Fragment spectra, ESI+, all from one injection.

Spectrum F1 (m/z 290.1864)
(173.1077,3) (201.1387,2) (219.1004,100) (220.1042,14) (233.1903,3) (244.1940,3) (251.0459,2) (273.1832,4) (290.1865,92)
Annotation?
Formula candidates: C16H24N3O2+ (86% of fragment height). It comes off at 1019 s.

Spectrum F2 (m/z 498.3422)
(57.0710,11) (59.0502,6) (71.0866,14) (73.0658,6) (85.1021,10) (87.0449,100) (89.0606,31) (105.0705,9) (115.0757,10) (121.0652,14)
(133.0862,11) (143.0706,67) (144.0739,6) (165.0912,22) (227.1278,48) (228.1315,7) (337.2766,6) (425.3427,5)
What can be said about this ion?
Peaks explained: 227.1278 C12H19O4+, 165.0912 C10H13O2+, 121.0652 C8H9O+, 87.0449 C4H7O2+. Best ion formula, uncertain: C27H48NO7+. Estimated probability 0.79. It comes off at 1014 s.

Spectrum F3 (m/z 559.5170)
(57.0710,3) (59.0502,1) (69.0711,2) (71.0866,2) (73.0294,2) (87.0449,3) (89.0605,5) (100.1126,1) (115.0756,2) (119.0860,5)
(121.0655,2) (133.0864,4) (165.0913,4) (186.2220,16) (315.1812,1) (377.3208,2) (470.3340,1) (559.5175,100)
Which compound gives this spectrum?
Small ions: 121.0655 C8H9O+, 119.0860 C9H11+, 89.0605 C4H9O2+, 87.0449 C4H7O2+, 73.0294 C3H5O2+, 71.0866 C5H11+, 69.0711 C5H9+, 57.0710 C4H9+. It comes off at 1017 s.

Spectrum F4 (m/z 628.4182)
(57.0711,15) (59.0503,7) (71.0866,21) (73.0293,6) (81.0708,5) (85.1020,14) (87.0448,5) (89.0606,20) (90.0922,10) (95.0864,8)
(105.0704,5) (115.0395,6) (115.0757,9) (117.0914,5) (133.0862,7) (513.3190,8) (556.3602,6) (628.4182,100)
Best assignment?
Small ions: 95.0864 C7H11+, 90.0922 C4H12NO+, 89.0606 C4H9O2+, 85.1020 C6H13+, 73.0293 C3H5O2+, 71.0866 C5H11+, 59.0503 C3H7O+, 57.0711 C4H9+. It comes off at 1018 s.

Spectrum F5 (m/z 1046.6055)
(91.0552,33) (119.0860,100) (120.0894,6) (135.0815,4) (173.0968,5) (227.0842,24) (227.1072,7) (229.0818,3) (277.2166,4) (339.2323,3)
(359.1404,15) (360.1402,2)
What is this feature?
Small ions: 119.0860 C9H11+, 91.0552 C7H7+. It comes off at 1020 s.

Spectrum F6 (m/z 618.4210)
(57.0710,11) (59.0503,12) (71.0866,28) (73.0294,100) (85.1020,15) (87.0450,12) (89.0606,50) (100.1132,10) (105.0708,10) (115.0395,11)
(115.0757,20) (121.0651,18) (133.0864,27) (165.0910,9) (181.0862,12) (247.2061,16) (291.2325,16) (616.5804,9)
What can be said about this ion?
Best ion formula, uncertain: C32H60NO10+. Estimated probability 0.63. It comes off at 1017 s.
Chance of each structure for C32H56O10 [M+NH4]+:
  CCCCCCCCCc1ccc(OCCOCCOCCOCCOCCOCCOCCOCCOC=O)cc1 (in silico): 10%
  CCCCCCCCCc1ccc(OCCOCCOCCOCCOCCOCCOCCOCCC(=O)O)cc1: 4%
  something else: 86%

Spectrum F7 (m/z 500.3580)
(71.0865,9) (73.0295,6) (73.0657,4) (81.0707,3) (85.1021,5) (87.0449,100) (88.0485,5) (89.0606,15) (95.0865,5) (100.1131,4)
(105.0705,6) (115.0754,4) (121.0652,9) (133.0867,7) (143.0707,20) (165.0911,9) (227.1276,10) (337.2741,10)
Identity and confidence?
Ion C27H50NO7+, likely [M+NH4]+ of C27H46O7; structure open. Estimated probability 0.83. It comes off at 1013 s.

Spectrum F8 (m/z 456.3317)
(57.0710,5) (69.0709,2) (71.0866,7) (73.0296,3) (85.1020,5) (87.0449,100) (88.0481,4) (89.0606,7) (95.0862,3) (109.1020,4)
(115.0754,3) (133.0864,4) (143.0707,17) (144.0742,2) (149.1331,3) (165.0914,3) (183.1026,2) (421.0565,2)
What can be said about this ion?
Assigned ions: 87.0449 C4H7O2+, 71.0866 C5H11+. Ion C25H46NO6+, likely [M+NH4]+ of C25H42O6; structure open. Estimated probability 0.75. It comes off at 1019 s.

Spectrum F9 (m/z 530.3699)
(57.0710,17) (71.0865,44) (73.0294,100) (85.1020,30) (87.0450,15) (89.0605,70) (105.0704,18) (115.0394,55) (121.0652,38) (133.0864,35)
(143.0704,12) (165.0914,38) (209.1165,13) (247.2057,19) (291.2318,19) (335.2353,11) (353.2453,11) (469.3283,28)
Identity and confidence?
Tentatively CCCCCCCCCc1ccc(OCCOCCOCCOCCOCCOCCC(=O)O)cc1 (C28H48O8, [M+NH4]+). Estimated probability 0.57. It comes off at 1013 s.
Chance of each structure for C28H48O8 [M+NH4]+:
  CCCCCCCCCc1ccc(OCCOCCOCCOCCOCCOCCC(=O)O)cc1: 57%
  CCCCCCCCCc1ccc(OCCOCCOCCOCCOCCOCC(=O)OC)cc1: 7%
  something else: 36%

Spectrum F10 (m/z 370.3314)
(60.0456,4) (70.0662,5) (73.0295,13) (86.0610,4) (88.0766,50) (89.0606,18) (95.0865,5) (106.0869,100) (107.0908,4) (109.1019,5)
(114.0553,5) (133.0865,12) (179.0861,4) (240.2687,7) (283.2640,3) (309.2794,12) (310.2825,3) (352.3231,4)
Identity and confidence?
Likely the lipid FA 18:1 amide of diethanolamine (C22H43NO3, [M+H]+). Estimated probability 0.80. It comes off at 1018 s.

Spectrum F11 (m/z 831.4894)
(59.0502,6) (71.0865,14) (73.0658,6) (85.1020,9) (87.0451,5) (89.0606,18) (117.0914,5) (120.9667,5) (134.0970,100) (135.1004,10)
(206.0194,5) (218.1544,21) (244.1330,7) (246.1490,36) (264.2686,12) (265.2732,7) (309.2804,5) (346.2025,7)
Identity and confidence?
Small ions: 134.0970 C9H12N+, 89.0606 C4H9O2+, 85.1020 C6H13+, 73.0658 C4H9O+, 71.0865 C5H11+, 59.0502 C3H7O+. It comes off at 1012 s.

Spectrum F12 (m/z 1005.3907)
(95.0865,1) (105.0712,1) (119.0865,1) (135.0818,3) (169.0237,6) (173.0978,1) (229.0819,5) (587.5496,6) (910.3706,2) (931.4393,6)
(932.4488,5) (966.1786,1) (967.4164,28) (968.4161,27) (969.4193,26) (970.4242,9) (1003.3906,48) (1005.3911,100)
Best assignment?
Losses from the precursor: HCl to 969.4193. Small ions: 135.0818 C9H11O+. It comes off at 1020 s.

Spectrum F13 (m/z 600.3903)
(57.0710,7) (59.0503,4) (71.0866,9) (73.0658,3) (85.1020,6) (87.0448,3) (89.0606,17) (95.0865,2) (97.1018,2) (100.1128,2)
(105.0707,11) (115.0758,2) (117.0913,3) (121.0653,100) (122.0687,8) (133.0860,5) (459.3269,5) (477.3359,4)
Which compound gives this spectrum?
Formula candidates: C35H54NO7+ (95% of fragment height). Assuming C35H54NO7+: assigned ions: 121.0653 C8H9O+, 105.0707 C8H9+. It comes off at 1019 s.

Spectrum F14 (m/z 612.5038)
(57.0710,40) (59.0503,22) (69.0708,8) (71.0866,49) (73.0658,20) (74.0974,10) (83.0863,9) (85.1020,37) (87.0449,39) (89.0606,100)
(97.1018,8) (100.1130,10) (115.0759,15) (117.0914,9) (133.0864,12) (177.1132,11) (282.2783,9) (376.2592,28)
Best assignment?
Tentatively CCCCCCCCCCCCCCCCOCCOCCOCCOCCOCCOCCOCCOCCO or a related isomer (C32H66O9, [M+NH4]+). Estimated probability 0.52. It comes off at 1015 s.
Chance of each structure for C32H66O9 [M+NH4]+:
  CCCCCCCCCCCCCCCCOCCOCCOCCOCCOCCOCCOCCOCCO: 24%
  CCCCCCCCCCCCCCOCC(C)OCC(C)OCCOCCOCCOCCOCCOCCO: 8%
  CCCCCCCCCCCCCCCOCC(C)OCCOCCOCCOCCOCCOCCOCCO: 3%
  something else: 65%

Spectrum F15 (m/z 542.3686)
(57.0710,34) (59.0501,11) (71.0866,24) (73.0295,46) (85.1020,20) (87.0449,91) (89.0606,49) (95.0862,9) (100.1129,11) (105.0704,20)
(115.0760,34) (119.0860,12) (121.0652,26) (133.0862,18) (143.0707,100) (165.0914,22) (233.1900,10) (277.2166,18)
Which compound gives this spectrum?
Main product ions: 121.0652 C8H9O+, 115.0760 C6H11O2+, 87.0449 C4H7O2+, 73.0295 C3H5O2+, 71.0866 C5H11+, 57.0710 C4H9+. Ion C29H52NO8+, likely [M+NH4]+ of C29H48O8; structure open. Estimated probability 0.81. It comes off at 1019 s.

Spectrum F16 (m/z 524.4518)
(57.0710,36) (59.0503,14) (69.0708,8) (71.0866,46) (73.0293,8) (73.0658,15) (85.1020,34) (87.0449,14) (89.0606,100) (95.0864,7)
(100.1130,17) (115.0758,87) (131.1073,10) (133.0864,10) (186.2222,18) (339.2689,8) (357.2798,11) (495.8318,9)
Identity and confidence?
Tentatively CCCCCCCCCCCCCCCCOCCOCCOCCOCCOCCOCCO or a related isomer (C28H58O7, [M+NH4]+). Estimated probability 0.52. It comes off at 1018 s.
Chance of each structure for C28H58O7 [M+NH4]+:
  CCCCCCCCCCCCCCCCOCCOCCOCCOCCOCCOCCO: 16%
  CCCCCCCCCCCCCCOCC(C)OCC(C)OCCOCCOCCOCCO: 6%
  CCCCCCCCCCCCOCC(C)OCC(C)OCC(C)OCC(C)OCCOCCO: 5%
  CCCCCCCCCCCCCOCC(C)OCC(C)OCC(C)OCCOCCOCCO: 3%
  something else: 70%

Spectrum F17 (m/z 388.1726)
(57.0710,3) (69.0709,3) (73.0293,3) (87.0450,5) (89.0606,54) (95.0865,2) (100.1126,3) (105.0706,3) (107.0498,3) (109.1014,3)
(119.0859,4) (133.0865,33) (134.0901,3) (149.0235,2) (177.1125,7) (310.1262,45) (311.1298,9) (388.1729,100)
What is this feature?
Fragment formulas: 310.1262 C13H21NNaO6+, 133.0865 C6H13O3+, 89.0606 C4H9O2+. Best ion formula, uncertain: C19H27NNaO6+. Estimated probability 0.56. It comes off at 1012 s.

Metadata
Sample origin: Fusarium fujikuroi
Acquired on: Q Exactive
Treatment: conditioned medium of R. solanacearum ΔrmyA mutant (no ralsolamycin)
Medium: high-nitrogen ICI medium (60 mM NH4NO3)
Material: culture extract
Project: Fusarium
